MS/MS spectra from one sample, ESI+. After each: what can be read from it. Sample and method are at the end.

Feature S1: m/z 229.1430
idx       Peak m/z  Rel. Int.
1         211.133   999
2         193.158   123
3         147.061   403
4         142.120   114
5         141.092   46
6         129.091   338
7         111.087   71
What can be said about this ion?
Best ion formula, uncertain: C12H21O4+. This scan alone may not settle the call. (p = 0.89). Eluted at 312 s.

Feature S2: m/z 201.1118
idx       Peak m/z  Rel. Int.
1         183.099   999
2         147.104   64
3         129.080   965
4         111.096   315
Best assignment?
Best ion formula, uncertain: C10H17O4+. This scan alone may not settle the call. Much of the strong signal is not assigned to this ion. Eluted at 312 s.

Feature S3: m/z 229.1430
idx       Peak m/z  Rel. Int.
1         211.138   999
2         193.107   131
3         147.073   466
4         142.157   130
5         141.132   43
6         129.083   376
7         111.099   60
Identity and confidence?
Best ion formula, uncertain: C12H21O4+. This scan alone may not settle the call. Much of the strong signal is not assigned to this ion. Eluted at 313 s.

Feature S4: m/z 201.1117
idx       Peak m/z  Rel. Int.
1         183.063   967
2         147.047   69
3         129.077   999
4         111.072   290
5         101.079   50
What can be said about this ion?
Best ion formula, uncertain: C10H17O4+. This scan alone may not settle the call. Much of the strong signal is not assigned to this ion. Eluted at 313 s.

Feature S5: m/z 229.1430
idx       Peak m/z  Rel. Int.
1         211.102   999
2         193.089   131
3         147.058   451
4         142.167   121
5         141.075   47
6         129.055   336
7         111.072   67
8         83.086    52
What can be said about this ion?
Best ion formula, uncertain: C12H21O4+. This scan alone may not settle the call. Much of the strong signal is not assigned to this ion. Eluted at 314 s.

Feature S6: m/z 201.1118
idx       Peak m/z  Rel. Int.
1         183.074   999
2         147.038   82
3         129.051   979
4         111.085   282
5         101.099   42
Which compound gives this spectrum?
Best ion formula, uncertain: C10H17O4+. This scan alone may not settle the call. Much of the strong signal is not assigned to this ion. Eluted at 314 s.

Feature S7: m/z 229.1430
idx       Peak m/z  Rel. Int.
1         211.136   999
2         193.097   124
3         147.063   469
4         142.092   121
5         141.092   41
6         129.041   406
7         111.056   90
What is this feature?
Best ion formula, uncertain: C12H21O4+. This scan alone may not settle the call. Much of the strong signal is not assigned to this ion. Eluted at 315 s.

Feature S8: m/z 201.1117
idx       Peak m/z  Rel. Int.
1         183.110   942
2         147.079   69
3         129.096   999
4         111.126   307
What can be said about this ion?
Best ion formula, uncertain: C10H17O4+. This scan alone may not settle the call. Much of the strong signal is not assigned to this ion. Eluted at 316 s.

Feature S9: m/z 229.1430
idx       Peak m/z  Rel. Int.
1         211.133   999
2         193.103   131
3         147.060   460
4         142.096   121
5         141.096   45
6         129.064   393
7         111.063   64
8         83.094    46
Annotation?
Best ion formula, uncertain: C12H21O4+. This scan alone may not settle the call. Much of the strong signal is not assigned to this ion. Eluted at 316 s.

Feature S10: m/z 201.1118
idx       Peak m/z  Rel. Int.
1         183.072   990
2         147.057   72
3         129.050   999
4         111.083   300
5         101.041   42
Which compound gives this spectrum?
Best ion formula, uncertain: C10H17O4+. This scan alone may not settle the call. Much of the strong signal is not assigned to this ion. Eluted at 317 s.

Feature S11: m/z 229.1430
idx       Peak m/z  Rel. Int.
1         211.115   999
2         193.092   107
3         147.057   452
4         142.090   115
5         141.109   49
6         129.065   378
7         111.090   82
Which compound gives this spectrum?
The ion is C12H21O4+. This scan alone may not settle the call. Much of the strong signal is not assigned to this ion. Eluted at 318 s.

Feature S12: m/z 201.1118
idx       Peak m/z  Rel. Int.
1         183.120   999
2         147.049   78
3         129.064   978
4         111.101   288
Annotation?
Best ion formula, uncertain: C10H17O4+. This scan alone may not settle the call. Much of the strong signal is not assigned to this ion. Eluted at 318 s.

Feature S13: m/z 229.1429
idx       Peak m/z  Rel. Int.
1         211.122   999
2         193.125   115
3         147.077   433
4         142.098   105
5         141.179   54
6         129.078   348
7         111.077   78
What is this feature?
The ion is C12H21O4+. This scan alone may not settle the call. Much of the strong signal is not assigned to this ion. Eluted at 319 s.

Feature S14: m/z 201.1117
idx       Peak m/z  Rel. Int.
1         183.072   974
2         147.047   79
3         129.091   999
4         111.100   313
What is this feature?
Best ion formula, uncertain: C10H17O4+. This scan alone may not settle the call. Eluted at 319 s.

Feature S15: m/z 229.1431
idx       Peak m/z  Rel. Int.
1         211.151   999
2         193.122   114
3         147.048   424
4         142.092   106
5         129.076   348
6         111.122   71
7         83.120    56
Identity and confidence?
The ion is C12H21O4+. This scan alone may not settle the call. Much of the strong signal is not assigned to this ion. Eluted at 320 s.

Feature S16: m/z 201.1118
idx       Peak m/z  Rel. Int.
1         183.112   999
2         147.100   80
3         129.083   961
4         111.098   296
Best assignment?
Best ion formula, uncertain: C10H17O4+. This scan alone may not settle the call. Much of the strong signal is not assigned to this ion. Eluted at 320 s.

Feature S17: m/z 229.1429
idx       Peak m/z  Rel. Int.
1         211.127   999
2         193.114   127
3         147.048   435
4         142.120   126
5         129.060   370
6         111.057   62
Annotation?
Best ion formula, uncertain: C12H21O4+. This scan alone may not settle the call. Much of the strong signal is not assigned to this ion. Eluted at 321 s.

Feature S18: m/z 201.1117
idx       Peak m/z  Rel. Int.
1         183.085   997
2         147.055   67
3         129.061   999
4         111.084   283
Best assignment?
Best ion formula, uncertain: C10H17O4+. This scan alone may not settle the call. Much of the strong signal is not assigned to this ion. Eluted at 321 s.

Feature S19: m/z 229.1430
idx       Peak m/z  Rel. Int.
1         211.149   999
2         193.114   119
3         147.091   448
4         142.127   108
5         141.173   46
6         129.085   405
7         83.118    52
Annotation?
Best ion formula, uncertain: C12H21O4+. This scan alone may not settle the call. Much of the strong signal is not assigned to this ion. Eluted at 322 s.

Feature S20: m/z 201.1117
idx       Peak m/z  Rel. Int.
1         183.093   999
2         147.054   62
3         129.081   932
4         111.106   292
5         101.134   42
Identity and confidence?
Best ion formula, uncertain: C10H17O4+. This scan alone may not settle the call. Much of the strong signal is not assigned to this ion. Eluted at 322 s.

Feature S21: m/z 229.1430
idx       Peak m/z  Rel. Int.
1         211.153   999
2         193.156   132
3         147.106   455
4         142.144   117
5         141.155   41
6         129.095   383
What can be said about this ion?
Best ion formula, uncertain: C12H21O4+. This scan alone may not settle the call. Much of the strong signal is not assigned to this ion. Eluted at 323 s.

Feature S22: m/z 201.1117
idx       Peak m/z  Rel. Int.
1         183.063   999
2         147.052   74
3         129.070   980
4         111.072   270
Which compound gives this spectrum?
Best ion formula, uncertain: C10H17O4+. This scan alone may not settle the call. Much of the strong signal is not assigned to this ion. Eluted at 323 s.

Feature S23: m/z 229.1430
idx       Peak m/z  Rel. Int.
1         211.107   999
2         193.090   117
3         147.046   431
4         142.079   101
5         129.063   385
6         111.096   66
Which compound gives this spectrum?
Best ion formula, uncertain: C12H21O4+. This scan alone may not settle the call. Much of the strong signal is not assigned to this ion. Eluted at 324 s.

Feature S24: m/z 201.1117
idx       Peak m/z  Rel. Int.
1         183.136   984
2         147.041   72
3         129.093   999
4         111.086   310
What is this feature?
Best ion formula, uncertain: C10H17O4+. This scan alone may not settle the call. Much of the strong signal is not assigned to this ion. Eluted at 325 s.

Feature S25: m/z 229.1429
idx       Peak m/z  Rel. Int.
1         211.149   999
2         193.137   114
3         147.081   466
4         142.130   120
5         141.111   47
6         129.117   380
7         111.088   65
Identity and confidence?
Best ion formula, uncertain: C12H21O4+. This scan alone may not settle the call. Much of the strong signal is not assigned to this ion. Eluted at 326 s.

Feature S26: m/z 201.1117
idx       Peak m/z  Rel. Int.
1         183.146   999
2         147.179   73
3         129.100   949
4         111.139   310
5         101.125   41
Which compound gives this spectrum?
Best ion formula, uncertain: C10H17O4+. This scan alone may not settle the call. Much of the strong signal is not assigned to this ion. Eluted at 326 s.

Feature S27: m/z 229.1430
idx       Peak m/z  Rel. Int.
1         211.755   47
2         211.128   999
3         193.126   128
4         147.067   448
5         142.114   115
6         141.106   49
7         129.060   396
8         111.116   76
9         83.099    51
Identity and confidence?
Best ion formula, uncertain: C12H21O4+. This scan alone may not settle the call. Much of the strong signal is not assigned to this ion. Eluted at 327 s.

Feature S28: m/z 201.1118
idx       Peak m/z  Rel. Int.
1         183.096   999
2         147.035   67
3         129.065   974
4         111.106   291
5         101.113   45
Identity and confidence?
Best ion formula, uncertain: C10H17O4+. This scan alone may not settle the call. Much of the strong signal is not assigned to this ion. Eluted at 327 s.

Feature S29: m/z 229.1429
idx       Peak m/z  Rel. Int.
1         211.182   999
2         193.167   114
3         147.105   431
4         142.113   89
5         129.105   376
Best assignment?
Best ion formula, uncertain: C12H21O4+. This scan alone may not settle the call. Much of the strong signal is not assigned to this ion. Eluted at 328 s.

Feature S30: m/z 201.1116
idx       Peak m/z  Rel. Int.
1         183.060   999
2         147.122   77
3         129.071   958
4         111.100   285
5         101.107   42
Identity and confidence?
Best ion formula, uncertain: C10H17O4+. This scan alone may not settle the call. Much of the strong signal is not assigned to this ion. Eluted at 328 s.

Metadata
Sample origin: Homo sapiens
MS platform: LTQ Orbitrap Velos (Thermo Scientific)
Material: maternal plasma
Title: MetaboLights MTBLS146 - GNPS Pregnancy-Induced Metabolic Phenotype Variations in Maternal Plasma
